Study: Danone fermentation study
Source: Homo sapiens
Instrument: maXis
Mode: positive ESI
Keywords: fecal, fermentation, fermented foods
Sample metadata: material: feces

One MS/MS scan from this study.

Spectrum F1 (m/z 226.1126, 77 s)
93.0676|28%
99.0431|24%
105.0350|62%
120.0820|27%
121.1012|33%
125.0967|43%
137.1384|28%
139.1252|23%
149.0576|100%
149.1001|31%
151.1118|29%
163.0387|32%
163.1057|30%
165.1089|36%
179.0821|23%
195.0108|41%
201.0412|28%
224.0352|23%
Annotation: Low-mass fragments fit 151.1118 C10H15O+, 121.1012 C9H13+.
